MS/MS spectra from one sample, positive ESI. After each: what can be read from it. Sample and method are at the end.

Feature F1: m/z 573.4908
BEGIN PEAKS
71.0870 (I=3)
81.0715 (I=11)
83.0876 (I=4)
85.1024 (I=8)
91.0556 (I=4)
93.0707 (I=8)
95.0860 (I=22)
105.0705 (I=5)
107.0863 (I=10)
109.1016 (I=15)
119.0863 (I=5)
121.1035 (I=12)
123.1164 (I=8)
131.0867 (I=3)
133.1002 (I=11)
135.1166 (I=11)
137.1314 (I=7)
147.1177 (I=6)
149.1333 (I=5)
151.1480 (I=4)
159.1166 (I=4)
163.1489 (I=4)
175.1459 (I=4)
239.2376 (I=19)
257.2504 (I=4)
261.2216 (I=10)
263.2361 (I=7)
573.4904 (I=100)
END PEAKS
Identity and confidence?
Low-mass fragments fit 135.1166 C10H15+, 109.1016 C8H13+, 95.0860 C7H11+. Candidate ion formulas, none certain: C37H65O4+ (84% of fragment height). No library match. tR 10.8 min.

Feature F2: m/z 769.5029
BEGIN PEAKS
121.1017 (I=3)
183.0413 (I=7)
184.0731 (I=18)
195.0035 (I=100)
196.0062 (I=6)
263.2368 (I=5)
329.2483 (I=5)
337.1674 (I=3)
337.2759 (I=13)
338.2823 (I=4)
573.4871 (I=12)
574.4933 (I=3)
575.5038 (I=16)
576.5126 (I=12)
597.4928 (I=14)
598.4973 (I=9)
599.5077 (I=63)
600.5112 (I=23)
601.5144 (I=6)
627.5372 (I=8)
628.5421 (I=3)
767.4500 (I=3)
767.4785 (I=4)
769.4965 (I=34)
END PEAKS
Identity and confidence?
Assigned ions: 329.2483 C22H33O2+, 263.2368 C18H31O+, 195.0035 C3H9NaO6P+. Best ion formula, uncertain: C40H75NaO10P+. Class: Glycerophospholipids. Estimated probability 0.60. tR 10.9 min.

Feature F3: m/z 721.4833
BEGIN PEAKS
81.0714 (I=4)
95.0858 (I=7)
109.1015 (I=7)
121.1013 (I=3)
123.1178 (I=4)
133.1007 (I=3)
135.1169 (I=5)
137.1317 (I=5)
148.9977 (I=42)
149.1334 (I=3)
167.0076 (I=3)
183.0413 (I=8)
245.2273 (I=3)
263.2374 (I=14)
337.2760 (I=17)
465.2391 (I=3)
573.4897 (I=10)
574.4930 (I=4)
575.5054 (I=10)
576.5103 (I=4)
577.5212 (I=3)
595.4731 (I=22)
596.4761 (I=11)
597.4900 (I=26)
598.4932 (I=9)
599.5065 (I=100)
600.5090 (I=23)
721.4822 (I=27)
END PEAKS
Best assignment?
Assigned ions: 263.2374 C18H31O+, 148.9977 C2H7NaO4P+. Best ion formula, uncertain: C39H71NaO8P+. tR 10.9 min.

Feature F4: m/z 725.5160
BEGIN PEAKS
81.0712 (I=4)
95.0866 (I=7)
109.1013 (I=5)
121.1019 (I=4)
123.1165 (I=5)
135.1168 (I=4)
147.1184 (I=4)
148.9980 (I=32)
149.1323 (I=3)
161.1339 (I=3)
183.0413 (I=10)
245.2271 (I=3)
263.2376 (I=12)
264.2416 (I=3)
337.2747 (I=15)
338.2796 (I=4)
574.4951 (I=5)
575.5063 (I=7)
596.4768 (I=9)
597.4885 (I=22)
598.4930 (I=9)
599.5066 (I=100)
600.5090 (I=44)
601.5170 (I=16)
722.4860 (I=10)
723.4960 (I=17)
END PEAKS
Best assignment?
Fragment formulas: 601.5170 C39H69O4+, 599.5066 C39H67O4+, 575.5063 C37H67O4+, 337.2747 C21H37O3+, 263.2376 C18H31O+, 183.0413 C5H12O5P+. Likely formula C41H73O8P ([M+H]+, ion C41H74O8P+). Estimated probability 0.97. tR 11.2 min.
Candidates for C41H73O8P [M+H]+, with the chance of each: CCCCCC=CCC=CCCCCCCCC(=O)OCC(COP(=O)(O)OCC)OC(=O)CCCCCCCC=CCC=CCCCCC 30% | CCC=CCC=CCC=CCCCCCCCCCC(=O)OC(COC(=O)CCCCCCCC=CCCCCCC)COP(=O)(O)OCC 9% | other 61%

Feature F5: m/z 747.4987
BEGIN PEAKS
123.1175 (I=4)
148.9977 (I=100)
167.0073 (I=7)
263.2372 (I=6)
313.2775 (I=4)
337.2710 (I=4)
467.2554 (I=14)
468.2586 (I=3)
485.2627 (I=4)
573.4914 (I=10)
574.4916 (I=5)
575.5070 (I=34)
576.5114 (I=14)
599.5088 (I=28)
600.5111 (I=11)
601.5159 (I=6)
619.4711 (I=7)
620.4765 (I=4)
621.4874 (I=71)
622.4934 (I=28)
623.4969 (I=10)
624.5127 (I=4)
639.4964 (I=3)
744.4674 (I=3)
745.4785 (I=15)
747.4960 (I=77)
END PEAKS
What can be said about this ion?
Assigned ions: 167.0073 C2H9NaO5P+, 148.9977 C2H7NaO4P+. Tentatively CCCCCC=CCC=CCCCCCCCC(=O)OCC(COP(=O)(O)OCC)OC(=O)CCCCCCCC=CCC=CCCCCC or a related isomer (C41H73O8P, [M+Na]+). Class: Glycerophospholipids. Estimated probability 0.51. tR 11.3 min.
Candidates for C41H73O8P [M+Na]+, with the chance of each: CCCCCC=CCC=CCCCCCCCC(=O)OCC(COP(=O)(O)OCC)OC(=O)CCCCCCCC=CCC=CCCCCC 51% | CCCC=CCC=CCCCCCCCC(=O)OCC(COP(=O)(O)OCC)OC(=O)CCCCCCCCCC=CCC=CCCCCC 7% | CCCCC=CCC=CCCCCCCCC(=O)OCC(COP(=O)(O)OCC)OC(=O)CCCCCCCC=CCC=CCCCCCC 3% | other 39%

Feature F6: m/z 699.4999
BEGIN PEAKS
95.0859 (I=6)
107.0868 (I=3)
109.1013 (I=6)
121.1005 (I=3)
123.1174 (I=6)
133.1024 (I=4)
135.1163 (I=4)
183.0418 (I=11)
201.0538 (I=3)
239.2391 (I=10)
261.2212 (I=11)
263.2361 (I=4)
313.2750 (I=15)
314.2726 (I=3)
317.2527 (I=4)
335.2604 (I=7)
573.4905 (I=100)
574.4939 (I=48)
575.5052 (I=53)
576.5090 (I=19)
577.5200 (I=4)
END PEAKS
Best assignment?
Fragments: 575.5052 C37H67O4+, 573.4905 C37H65O4+, 313.2750 C19H37O3+, 261.2212 C18H29O+, 183.0418 C5H12O5P+, 109.1013 C8H13+. Tentatively CCC=CCC=CCC=CCCCCCCCC(=O)OC(COC(=O)CCCCCCCCCCCCCCC)COP(=O)(O)OCC or a related isomer (C39H71O8P, [M+H]+). Estimated probability 0.65. tR 11.3 min.
Candidates for C39H71O8P [M+H]+, with the chance of each: CCC=CCC=CCC=CCCCCCCCC(=O)OC(COC(=O)CCCCCCCCCCCCCCC)COP(=O)(O)OCC 65% | other 35%

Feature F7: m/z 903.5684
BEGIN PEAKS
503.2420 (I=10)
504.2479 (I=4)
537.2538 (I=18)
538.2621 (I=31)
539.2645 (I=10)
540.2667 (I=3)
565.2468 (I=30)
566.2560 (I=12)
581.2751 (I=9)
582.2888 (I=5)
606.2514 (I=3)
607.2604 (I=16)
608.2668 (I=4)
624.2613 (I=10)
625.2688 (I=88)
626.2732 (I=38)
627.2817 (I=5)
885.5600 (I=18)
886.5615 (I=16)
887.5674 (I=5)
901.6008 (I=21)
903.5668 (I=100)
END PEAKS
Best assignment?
Mass differences fit H2O to 885.5600. Tentatively C=Cc1c(C)c2cc3nc(c4c5nc(cc6[nH]c(cc1[nH]2)c(C)c6CC)C(C)=C5C(=O)OC4(O)C(=O)OC)C(CCC(=O)OCC=C(C)CCCC(C)CCCC(C)CCCC(C)C)C3C or a related isomer (C55H74N4O7, [M+H]+). A better scan would help confirm this. Estimated probability 0.54. tR 11.3 min.
Candidates for C55H74N4O7 [M+H]+, with the chance of each: C=Cc1c(C)c2cc3nc(c4c5nc(cc6[nH]c(cc1[nH]2)c(C)c6CC)C(C)=C5C(=O)OC4(O)C(=O)OC)C(CCC(=O)OCC=C(C)CCCC(C)CCCC(C)CCCC(C)C)C3C 54% | other 46%

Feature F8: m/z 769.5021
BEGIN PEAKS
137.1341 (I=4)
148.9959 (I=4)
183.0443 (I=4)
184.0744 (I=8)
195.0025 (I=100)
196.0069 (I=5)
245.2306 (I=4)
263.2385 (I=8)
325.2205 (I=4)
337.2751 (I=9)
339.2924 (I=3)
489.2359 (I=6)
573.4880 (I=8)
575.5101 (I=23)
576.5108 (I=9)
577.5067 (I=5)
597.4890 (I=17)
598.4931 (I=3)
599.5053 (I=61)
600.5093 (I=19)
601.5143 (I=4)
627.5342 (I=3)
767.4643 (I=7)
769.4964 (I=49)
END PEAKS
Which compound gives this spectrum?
Fragment formulas: 599.5053 C39H67O4+, 597.4890 C39H65O4+, 337.2751 C21H37O3+, 263.2385 C18H31O+, 195.0025 C3H9NaO6P+, 183.0443 C12H7O2+. Best ion formula, uncertain: C40H75NaO10P+. Estimated probability 0.60. tR 11.4 min.

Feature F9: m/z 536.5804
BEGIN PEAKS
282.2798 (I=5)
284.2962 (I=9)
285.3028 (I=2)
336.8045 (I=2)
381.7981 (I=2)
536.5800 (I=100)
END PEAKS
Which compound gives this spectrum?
Best ion formula, uncertain: C36H74NO+. A better scan would help confirm this. Estimated probability 0.81. tR 11.7 min.
Candidates for C36H73NO [M+H]+, with the chance of each: N-octadecyloctadecanamide, CCCCCCCCCCCCCCCCCCNC(=O)CCCCCCCCCCCCCCCCC 26% | other 74%

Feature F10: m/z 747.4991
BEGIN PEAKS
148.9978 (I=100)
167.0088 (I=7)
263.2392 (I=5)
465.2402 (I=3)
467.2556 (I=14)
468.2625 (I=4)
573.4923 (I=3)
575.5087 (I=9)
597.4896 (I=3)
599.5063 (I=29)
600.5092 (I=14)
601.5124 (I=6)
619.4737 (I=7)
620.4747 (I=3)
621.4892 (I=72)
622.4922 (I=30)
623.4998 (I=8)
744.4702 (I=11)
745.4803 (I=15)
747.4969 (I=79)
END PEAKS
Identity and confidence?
Fragment formulas: 623.4998 C39H68NaO4+, 599.5063 C39H67O4+, 167.0088 C2H9NaO5P+, 148.9978 C2H7NaO4P+. Tentatively CCCCCC=CCC=CCCCCCCCC(=O)OCC(COP(=O)(O)OCC)OC(=O)CCCCCCCC=CCC=CCCCCC or a related isomer (C41H73O8P, [M+Na]+). Class: Glycerophospholipids. Estimated probability 0.52. tR 11.8 min.
Candidates for C41H73O8P [M+Na]+, with the chance of each: CCCCCC=CCC=CCCCCCCCC(=O)OCC(COP(=O)(O)OCC)OC(=O)CCCCCCCC=CCC=CCCCCC 52% | CCCC=CCC=CCCCCCCCC(=O)OCC(COP(=O)(O)OCC)OC(=O)CCCCCCCCCC=CCC=CCCCCC 7% | CCCCC=CCC=CCCCCCCCC(=O)OCC(COP(=O)(O)OCC)OC(=O)CCCCCCCC=CCC=CCCCCCC 3% | other 38%

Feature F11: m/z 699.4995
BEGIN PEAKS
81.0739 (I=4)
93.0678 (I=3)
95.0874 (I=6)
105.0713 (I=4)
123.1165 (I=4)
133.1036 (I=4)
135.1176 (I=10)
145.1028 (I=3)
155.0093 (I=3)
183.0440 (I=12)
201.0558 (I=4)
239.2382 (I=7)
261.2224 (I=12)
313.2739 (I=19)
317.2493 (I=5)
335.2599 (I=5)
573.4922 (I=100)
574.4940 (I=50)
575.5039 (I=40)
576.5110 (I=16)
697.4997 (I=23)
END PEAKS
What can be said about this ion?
Assigned ions: 575.5039 C37H67O4+, 313.2739 C19H37O3+, 261.2224 C18H29O+, 239.2382 C16H31O+, 183.0440 C12H7O2+, 135.1176 C10H15+. Ion formula C39H72O8P+; adduct and structure open. Class: Glycerophospholipids. Estimated probability 0.92. tR 11.8 min.

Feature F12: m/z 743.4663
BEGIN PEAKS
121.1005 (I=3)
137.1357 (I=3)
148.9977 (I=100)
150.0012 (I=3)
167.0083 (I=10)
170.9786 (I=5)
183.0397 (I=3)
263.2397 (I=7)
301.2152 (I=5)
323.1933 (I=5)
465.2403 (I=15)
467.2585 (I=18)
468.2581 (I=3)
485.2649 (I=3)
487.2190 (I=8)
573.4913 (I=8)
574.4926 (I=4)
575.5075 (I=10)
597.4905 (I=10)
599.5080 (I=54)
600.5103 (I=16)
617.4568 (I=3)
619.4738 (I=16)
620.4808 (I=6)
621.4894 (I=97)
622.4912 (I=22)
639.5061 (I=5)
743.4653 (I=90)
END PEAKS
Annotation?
Best ion formula, uncertain: C41H69NaO8P+. A better scan would help confirm this. tR 11.9 min.

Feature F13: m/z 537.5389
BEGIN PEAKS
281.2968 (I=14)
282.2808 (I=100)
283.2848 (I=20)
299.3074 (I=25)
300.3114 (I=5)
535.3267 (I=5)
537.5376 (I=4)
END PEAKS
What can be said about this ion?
Main product ions: 299.3074 C18H39N2O+, 282.2808 C18H36NO+, 281.2968 C18H37N2+. Tentatively N-[2-(hexadecanoylamino)ethyl]hexadecanamide, CCCCCCCCCCCCCCCC(=O)NCCNC(=O)CCCCCCCCCCCCCCC or a related isomer (C34H68N2O2, [M+H]+). Estimated probability 0.68. tR 12.0 min.
Candidates for C34H68N2O2 [M+H]+, with the chance of each: N-[2-(hexadecanoylamino)ethyl]hexadecanamide, CCCCCCCCCCCCCCCC(=O)NCCNC(=O)CCCCCCCCCCCCCCC 68% | other 32%

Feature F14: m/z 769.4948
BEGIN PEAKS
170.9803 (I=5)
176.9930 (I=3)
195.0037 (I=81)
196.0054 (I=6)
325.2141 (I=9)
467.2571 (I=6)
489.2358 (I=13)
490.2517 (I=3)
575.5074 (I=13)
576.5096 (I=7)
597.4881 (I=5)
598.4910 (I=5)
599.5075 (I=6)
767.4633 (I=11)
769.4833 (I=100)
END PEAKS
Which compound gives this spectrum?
No formula scored well. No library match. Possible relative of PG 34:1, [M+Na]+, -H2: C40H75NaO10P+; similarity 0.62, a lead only. tR 12.0 min.

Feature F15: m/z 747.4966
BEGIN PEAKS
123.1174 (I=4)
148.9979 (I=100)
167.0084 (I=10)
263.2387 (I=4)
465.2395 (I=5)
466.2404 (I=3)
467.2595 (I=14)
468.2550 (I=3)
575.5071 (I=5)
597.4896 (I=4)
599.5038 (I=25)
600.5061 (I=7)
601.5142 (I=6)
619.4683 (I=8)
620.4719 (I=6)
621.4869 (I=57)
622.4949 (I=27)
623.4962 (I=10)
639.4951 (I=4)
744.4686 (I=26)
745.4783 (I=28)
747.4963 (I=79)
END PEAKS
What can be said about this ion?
Fragments: 167.0084 C2H9NaO5P+, 148.9979 C2H7NaO4P+. Tentatively CCCCCC=CCC=CCCCCCCCC(=O)OCC(COP(=O)(O)OCC)OC(=O)CCCCCCCC=CCC=CCCCCC or a related isomer (C41H73O8P, [M+Na]+). Class: Glycerophospholipids. Estimated probability 0.51. tR 12.3 min.
Candidates for C41H73O8P [M+Na]+, with the chance of each: CCCCCC=CCC=CCCCCCCCC(=O)OCC(COP(=O)(O)OCC)OC(=O)CCCCCCCC=CCC=CCCCCC 51% | CCCC=CCC=CCCCCCCCC(=O)OCC(COP(=O)(O)OCC)OC(=O)CCCCCCCCCC=CCC=CCCCCC 7% | CCCCC=CCC=CCCCCCCCC(=O)OCC(COP(=O)(O)OCC)OC(=O)CCCCCCCC=CCC=CCCCCCC 3% | other 39%

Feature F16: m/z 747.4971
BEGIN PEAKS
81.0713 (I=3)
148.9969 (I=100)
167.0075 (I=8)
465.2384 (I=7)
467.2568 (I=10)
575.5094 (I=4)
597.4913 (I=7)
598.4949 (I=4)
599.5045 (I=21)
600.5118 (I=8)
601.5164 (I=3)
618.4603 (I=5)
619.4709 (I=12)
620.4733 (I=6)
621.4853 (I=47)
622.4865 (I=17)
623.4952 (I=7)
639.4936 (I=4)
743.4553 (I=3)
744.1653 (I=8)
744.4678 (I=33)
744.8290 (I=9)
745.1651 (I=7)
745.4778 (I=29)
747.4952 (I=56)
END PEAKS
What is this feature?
Peaks explained: 467.2568 C25H40O6P+, 148.9969 C2H7NaO4P+. Best ion formula, uncertain: C41H73NaO8P+. Estimated probability 0.62. tR 12.8 min.
Candidates for C41H73O8P [M+Na]+, with the chance of each: CCCCCC=CCC=CCCCCCCCC(=O)OCC(COP(=O)(O)OCC)OC(=O)CCCCCCCC=CCC=CCCCCC 20% | CCCC=CCC=CCCCCCCCC(=O)OCC(COP(=O)(O)OCC)OC(=O)CCCCCCCCCC=CCC=CCCCCC 12% | CCCCC=CCC=CCCCCCCCC(=O)OCC(COP(=O)(O)OCC)OC(=O)CCCCCCCC=CCC=CCCCCCC 4% | other 64%

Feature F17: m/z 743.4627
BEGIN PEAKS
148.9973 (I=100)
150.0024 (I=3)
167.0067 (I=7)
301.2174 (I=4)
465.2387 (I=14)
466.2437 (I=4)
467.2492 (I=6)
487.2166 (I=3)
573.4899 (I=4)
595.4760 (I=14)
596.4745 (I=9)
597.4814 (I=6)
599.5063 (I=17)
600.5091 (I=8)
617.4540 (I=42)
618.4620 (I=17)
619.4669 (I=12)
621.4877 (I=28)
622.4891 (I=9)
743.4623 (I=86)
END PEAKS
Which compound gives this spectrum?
Fragment formulas: 621.4877 C39H66NaO4+, 619.4669 C39H64NaO4+, 599.5063 C39H67O4+, 573.4899 C37H65O4+, 167.0067 C2H9NaO5P+, 148.9973 C2H7NaO4P+. Tentatively CCC=CCC=CCC=CCCCCCCCC(=O)OCC(COP(=O)(O)OCC)OC(=O)CCCCCCCC=CCC=CCC=CCC or a related isomer (C41H69O8P, [M+Na]+). Estimated probability 0.51. tR 13.0 min.
Candidates for C41H69O8P [M+Na]+, with the chance of each: CCC=CCC=CCC=CCCCCCCCC(=O)OCC(COP(=O)(O)OCC)OC(=O)CCCCCCCC=CCC=CCC=CCC 51% | CCC=CCC=CCC=CCCCCCCCCCC(=O)OC(COC(=O)CCCCCC=CCC=CCC=CCC)COP(=O)(O)OCC 11% | other 38%

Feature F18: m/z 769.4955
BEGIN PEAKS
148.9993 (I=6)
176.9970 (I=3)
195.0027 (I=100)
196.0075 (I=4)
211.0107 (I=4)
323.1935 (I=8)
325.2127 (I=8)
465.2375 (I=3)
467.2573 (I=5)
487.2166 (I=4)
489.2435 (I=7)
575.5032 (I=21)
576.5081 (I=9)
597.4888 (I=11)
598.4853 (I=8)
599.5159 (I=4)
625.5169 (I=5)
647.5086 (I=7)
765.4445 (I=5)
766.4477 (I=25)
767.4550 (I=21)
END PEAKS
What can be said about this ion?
Likely formula C40H75O10P ([M+Na]+, ion C40H75NaO10P+). Class: Glycerophospholipids. A better scan would help confirm this. Estimated probability 0.76. tR 13.0 min.

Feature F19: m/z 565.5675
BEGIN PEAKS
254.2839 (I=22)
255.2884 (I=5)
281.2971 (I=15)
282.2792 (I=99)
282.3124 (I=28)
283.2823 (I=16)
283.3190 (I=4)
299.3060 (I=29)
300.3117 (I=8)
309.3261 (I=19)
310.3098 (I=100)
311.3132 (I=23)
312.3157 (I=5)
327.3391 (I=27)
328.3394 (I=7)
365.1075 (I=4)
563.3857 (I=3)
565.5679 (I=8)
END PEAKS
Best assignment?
Best ion formula, uncertain: C36H73N2O2+. This spectrum alone may not be enough to confirm it. Estimated probability 0.72. tR 13.1 min.
Candidates for C36H72N2O2 [M+H]+, with the chance of each: N-[2-(hexadecanoylamino)ethyl]octadecanamide, CCCCCCCCCCCCCCCCCC(=O)NCCNC(=O)CCCCCCCCCCCCCCC 10% | CCCCCCCCCCCCCCCC(=O)NCCN(CC)C(=O)CCCCCCCCCCCCCCC (in silico) 4% | other 86%

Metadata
Source given for the study: food metagenome
MS platform: maXis
Method: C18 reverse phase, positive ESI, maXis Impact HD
Material: food
Data set: GFOP - Food - Plate1-26;28
MassIVE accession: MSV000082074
